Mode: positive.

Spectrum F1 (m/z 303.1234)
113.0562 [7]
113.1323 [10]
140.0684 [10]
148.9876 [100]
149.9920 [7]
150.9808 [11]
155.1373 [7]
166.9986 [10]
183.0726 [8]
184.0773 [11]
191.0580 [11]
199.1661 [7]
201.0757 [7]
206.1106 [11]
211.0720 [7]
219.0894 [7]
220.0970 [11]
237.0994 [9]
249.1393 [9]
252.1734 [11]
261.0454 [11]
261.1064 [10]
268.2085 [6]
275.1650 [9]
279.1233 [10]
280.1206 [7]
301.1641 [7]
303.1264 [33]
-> By mass alone: 113.1323 C8H17+. Elutes at 4.8 min.

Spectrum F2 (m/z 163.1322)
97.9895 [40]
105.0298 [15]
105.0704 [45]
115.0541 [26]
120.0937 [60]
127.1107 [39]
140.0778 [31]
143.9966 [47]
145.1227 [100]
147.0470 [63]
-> Tentative composition C8H19O3+. This scan alone may not settle the call. Much of the strong signal is not assigned to this ion. Elutes at 4.8 min.

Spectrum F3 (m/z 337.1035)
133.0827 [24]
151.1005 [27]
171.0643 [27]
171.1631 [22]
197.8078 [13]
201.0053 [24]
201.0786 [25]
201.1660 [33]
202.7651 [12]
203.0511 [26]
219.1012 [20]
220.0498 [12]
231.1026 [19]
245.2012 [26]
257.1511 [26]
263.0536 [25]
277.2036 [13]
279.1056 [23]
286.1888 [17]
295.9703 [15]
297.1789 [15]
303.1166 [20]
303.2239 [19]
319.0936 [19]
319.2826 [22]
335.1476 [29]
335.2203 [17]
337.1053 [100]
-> Precursor loses H2O to 319.0936, H2S to 303.1166. Elutes at 4.8 min.

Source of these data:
Study organism: Homo sapiens
Instrument: maXis
This injection: material: personal beauty product; method: UPLC-Q-TOF maXis positive mode
Dataset: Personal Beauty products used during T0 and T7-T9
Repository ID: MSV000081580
